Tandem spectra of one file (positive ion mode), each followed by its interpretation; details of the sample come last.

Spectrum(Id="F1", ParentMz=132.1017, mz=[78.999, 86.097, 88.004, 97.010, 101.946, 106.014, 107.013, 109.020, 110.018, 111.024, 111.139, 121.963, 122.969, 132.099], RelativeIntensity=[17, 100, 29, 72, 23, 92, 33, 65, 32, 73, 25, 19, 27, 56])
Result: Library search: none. Formula: undetermined. Neutral losses: CH2O2 to 86.097. Observed at 12.4 min.

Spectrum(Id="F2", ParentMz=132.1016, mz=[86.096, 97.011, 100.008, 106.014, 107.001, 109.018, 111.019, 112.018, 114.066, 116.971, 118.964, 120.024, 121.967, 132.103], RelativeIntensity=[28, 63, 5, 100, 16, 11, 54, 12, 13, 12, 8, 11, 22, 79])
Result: Ion C6H14NO2+, likely [M+H]+ of C6H13NO2; structure open. Some main peaks are unassigned, so the spectrum may be mixed. Observed at 12.4 min.

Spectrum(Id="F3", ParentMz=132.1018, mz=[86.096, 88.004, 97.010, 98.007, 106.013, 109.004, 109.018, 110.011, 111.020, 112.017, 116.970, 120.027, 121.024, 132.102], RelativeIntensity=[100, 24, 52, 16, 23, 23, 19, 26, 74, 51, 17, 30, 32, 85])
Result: [M+H]+ of C6H13NO2; a weak lead is Leucine, CC(C)CC(N)C(=O)O or something close to it. Some main peaks are unassigned, so the spectrum may be mixed. Observed at 12.4 min.

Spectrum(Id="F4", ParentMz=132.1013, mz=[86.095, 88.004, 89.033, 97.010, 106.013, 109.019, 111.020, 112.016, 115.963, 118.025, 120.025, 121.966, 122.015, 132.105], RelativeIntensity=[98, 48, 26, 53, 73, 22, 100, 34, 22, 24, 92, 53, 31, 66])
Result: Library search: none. Formula: undetermined. Neutral losses: CH2O2 to 86.095. Observed at 12.5 min.

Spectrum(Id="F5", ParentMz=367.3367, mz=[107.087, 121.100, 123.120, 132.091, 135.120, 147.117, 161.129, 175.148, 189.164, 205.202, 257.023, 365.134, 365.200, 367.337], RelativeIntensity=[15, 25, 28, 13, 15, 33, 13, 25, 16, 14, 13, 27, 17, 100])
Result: Tentative composition C27H43+. Observed at 12.5 min.

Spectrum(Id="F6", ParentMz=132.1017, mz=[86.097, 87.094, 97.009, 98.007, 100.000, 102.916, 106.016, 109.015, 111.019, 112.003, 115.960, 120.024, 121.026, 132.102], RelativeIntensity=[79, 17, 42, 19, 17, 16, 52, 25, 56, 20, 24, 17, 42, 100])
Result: [M+H]+ of C6H13NO2; a weak lead is Leucine, CC(C)CC(N)C(=O)O or something close to it. Some main peaks are unassigned, so the spectrum may be mixed. Observed at 12.5 min.

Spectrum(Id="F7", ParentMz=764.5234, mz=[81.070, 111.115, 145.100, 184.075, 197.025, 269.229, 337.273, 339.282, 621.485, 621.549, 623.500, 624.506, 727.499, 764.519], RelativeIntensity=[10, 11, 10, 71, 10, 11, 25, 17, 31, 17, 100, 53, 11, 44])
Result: Tentative composition C43H75NO8P+. Observed at 12.5 min.

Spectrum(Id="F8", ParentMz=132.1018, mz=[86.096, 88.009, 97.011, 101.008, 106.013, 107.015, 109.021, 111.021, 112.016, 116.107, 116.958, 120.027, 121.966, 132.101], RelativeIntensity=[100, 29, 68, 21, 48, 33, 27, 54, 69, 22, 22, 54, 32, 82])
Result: [M+H]+ of C6H13NO2; a weak lead is Leucine, CC(C)CC(N)C(=O)O or something close to it. Some main peaks are unassigned, so the spectrum may be mixed. Observed at 12.5 min.

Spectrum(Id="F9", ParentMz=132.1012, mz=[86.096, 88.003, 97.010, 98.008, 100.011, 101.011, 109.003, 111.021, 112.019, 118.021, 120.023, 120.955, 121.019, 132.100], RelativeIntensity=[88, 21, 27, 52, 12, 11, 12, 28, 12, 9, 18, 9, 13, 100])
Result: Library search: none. Formula: undetermined. Neutral losses: CH2O2 to 86.096. Observed at 12.5 min.

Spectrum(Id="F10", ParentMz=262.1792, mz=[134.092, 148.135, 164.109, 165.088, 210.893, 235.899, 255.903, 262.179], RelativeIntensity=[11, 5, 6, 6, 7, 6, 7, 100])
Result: Tentative composition C16H24NO2+. This scan alone may not settle the call. Observed at 12.5 min.

Spectrum(Id="F11", ParentMz=802.5368, mz=[86.095, 125.000, 146.982, 184.073, 185.078, 305.984, 597.486, 598.486, 619.466, 620.481, 743.461, 744.470, 800.405, 802.538], RelativeIntensity=[6, 3, 8, 100, 5, 3, 3, 4, 19, 4, 12, 8, 5, 46], ann=["C5H12N+", "", "", "C5H15NO4P+", "", "", "", "", "", "", "C43H68O8P+ (C3H9N lost)", "", "", "precursor"])
Result: Ion C46H77NO8P+, likely [M+H]+ of C46H76NO8P; structure open. Class: Glycerophospholipids. Observed at 12.5 min.

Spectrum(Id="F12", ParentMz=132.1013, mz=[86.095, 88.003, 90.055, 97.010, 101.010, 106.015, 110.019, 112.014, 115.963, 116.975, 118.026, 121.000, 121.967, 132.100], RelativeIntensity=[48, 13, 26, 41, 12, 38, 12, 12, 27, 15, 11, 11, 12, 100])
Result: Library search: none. Formula: undetermined. Neutral losses: C3H6 to 90.055, CH2O2 to 86.095. Observed at 12.5 min.

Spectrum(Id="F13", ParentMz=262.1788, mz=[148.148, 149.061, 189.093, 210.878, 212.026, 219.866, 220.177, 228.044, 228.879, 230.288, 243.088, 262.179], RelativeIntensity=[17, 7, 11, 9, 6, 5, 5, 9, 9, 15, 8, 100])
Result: Tentative composition C16H24NO2+. This scan alone may not settle the call. Observed at 12.6 min.

Spectrum(Id="F14", ParentMz=772.5305, mz=[117.070, 180.981, 184.070, 385.275, 386.274, 388.255, 508.302, 593.448, 631.514, 632.519, 769.669, 770.670, 770.701, 772.524], RelativeIntensity=[21, 16, 62, 100, 29, 28, 16, 15, 38, 23, 18, 24, 26, 81], ann=["C9H9+", "", "", "C25H37O3+", "", "", "", "", "", "C39H71NO3P+ (C6H4O4 lost)", "", "", "", "precursor"])
Result: Tentative composition C45H75NO7P+. Class: Glycerophospholipids. Observed at 12.6 min.

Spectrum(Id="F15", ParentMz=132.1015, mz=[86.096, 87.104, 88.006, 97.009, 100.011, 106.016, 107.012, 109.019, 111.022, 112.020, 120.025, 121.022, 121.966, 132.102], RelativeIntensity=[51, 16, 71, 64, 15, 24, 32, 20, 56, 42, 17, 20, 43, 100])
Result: The ion is C6H14NO2+. Some main peaks are unassigned, so the spectrum may be mixed. Observed at 12.6 min.

Spectrum(Id="F16", ParentMz=764.5220, mz=[101.070, 119.085, 123.117, 184.075, 203.181, 337.280, 339.284, 602.470, 621.490, 622.491, 623.506, 624.506, 625.517, 764.525], RelativeIntensity=[28, 8, 10, 29, 8, 9, 9, 8, 28, 10, 100, 48, 14, 65], ann=["", "C9H11+", "C9H15+", "C12H10NO+", "", "", "", "C37H65NO3P+ (C6H10O5 lost)", "C41H65O4+ (C2H10NO4P lost)", "", "C41H67O4+ (C2H8NO4P lost)", "", "C41H69O4+ (C2H6NO4P lost)", "precursor"])
Result: Tentative composition C43H75NO8P+. Class: Glycerophospholipids. Observed at 12.6 min.

Spectrum(Id="F17", ParentMz=247.1666, mz=[119.976, 124.086, 125.088, 137.988, 148.079, 165.110, 177.989, 189.119, 190.122, 204.975, 206.137, 229.109, 240.872, 247.164], RelativeIntensity=[6, 100, 9, 8, 7, 12, 8, 11, 6, 6, 19, 8, 12, 27], ann=["", "C6H10N3+ (C6H9N3 lost)", "", "", "", "", "", "", "", "", "", "", "", "precursor"])
Result: Tentative composition C12H19N6+. This scan alone may not settle the call. Observed at 12.6 min.

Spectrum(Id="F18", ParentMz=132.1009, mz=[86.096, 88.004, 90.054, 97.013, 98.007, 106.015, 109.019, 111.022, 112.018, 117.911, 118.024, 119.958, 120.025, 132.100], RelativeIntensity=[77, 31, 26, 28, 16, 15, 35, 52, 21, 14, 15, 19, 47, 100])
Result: [M+H]+ of C6H13NO2; a weak lead is Leucine, CC(C)CC(N)C(=O)O or something close to it. Some main peaks are unassigned, so the spectrum may be mixed. Observed at 12.6 min.

Spectrum(Id="F19", ParentMz=764.5222, mz=[87.045, 123.119, 184.072, 213.005, 237.220, 265.135, 280.266, 310.319, 591.537, 621.475, 623.497, 624.505, 762.501, 764.518], RelativeIntensity=[7, 7, 30, 6, 8, 6, 8, 6, 7, 13, 100, 44, 13, 63], ann=["C4H7O2+", "", "C9H12O4+•", "", "C16H29O+", "", "", "", "C38H71O4+ (C5H4NO4P lost)", "", "", "", "", "precursor"])
Result: Tentative composition C43H75NO8P+. Class: Glycerophospholipids. Observed at 12.6 min.

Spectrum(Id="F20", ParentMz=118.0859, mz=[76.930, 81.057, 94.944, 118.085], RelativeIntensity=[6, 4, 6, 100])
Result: Tentative composition C5H12NO2+. Observed at 12.7 min.

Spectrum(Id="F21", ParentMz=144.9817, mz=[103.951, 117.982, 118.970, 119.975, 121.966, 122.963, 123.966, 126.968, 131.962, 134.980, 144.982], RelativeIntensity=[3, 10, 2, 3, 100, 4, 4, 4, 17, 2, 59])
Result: Reads as inorganic or metal-containing ion. Observed at 12.7 min.

Spectrum(Id="F22", ParentMz=764.5231, mz=[101.067, 113.070, 184.076, 203.177, 282.278, 621.512, 623.396, 623.503, 624.510, 625.524, 727.479, 762.515, 763.009, 764.523], RelativeIntensity=[6, 11, 29, 6, 9, 6, 6, 100, 44, 12, 6, 6, 6, 80], ann=["", "", "C12H10NO+", "", "C18H36NO+", "", "", "C41H67O4+ (C2H8NO4P lost)", "C37H71NO4P+ (C6H4O4 lost)", "", "", "", "", "precursor"])
Result: Tentative composition C43H75NO8P+. Class: Glycerophospholipids. Observed at 12.7 min.

Spectrum(Id="F23", ParentMz=752.5204, mz=[101.071, 146.981, 184.073, 547.467, 548.475, 569.453, 570.459, 612.506, 693.450, 694.440, 748.568, 749.546, 750.494, 752.522], RelativeIntensity=[5, 29, 89, 8, 5, 31, 14, 4, 27, 10, 4, 5, 7, 100], ann=["", "", "C5H15NO4P+", "", "", "", "", "", "C39H66O8P+ (C3H9N lost)", "C38H65NO8P+ (C4H10 lost)", "", "", "", "precursor"])
Result: Tentative composition C42H75NO8P+. Observed at 12.7 min.

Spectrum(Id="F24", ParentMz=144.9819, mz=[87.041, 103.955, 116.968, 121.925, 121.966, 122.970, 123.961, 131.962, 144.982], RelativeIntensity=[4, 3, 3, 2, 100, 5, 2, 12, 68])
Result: Reads as inorganic or metal-containing ion. Observed at 12.7 min.

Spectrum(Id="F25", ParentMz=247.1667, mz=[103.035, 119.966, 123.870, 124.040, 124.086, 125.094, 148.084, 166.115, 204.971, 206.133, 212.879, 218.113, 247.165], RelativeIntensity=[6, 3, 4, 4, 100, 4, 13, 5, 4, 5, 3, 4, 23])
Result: Tentative composition C12H19N6+. This scan alone may not settle the call. Observed at 12.7 min.

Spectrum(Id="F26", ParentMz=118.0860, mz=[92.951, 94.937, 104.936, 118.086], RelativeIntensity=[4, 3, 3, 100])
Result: The ion is C5H12NO2+. Observed at 12.7 min.

Spectrum(Id="F27", ParentMz=247.1669, mz=[124.087, 125.091, 158.081, 163.968, 165.114, 165.965, 189.148, 191.075, 207.113, 207.139, 230.885, 231.148, 245.105, 247.168], RelativeIntensity=[100, 23, 6, 5, 5, 10, 5, 4, 5, 5, 9, 5, 6, 21], ann=["C6H10N3+ (C6H9N3 lost)", "", "", "", "C8H13N4+ (C4H6N2 lost)", "", "", "", "", "", "", "", "", "precursor"])
Result: Tentative composition C12H19N6+. This scan alone may not settle the call. Observed at 12.7 min.

Spectrum(Id="F28", ParentMz=212.1652, mz=[81.045, 129.047, 130.085, 131.090, 154.096, 166.124, 170.190, 171.188, 189.994, 195.129, 209.983, 212.165], RelativeIntensity=[10, 16, 100, 10, 8, 11, 16, 8, 10, 14, 7, 17], ann=["", "", "C6H12NO2+ (C6H10 lost)", "", "", "", "", "", "", "", "", "precursor"])
Result: The ion is C12H22NO2+. This scan alone may not settle the call. Observed at 12.8 min.
Candidates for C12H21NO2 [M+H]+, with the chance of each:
  1-cyclohexylpiperidine-2-carboxylic acid, O=C(O)C1CCCCN1C1CCCCC1 19%
  1-(cyclohexylamino)cyclopentane-1-carboxylic acid, O=C(O)C1(NC2CCCCC2)CCCC1 16%
  cyclohexyl piperidine-2-carboxylate, O=C(OC1CCCCC1)C1CCCCN1 4%
  not listed 61%

Spectrum(Id="F29", ParentMz=806.5694, mz=[146.979, 167.979, 184.073, 185.078, 185.992, 373.217, 552.242, 619.478, 620.467, 624.504, 802.537, 803.534, 804.553, 806.572], RelativeIntensity=[3, 3, 100, 3, 3, 4, 3, 3, 3, 2, 5, 7, 9, 30], ann=["", "", "C5H15NO4P+", "", "", "C26H29O2+", "", "", "", "", "", "", "", "precursor"])
Result: Ion C46H81NO8P+, likely [M+H]+ of C46H80NO8P; structure open. Class: Glycerophospholipids. Observed at 12.8 min.

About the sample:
Acquired on: maXis
Run type: pooled QC
Project: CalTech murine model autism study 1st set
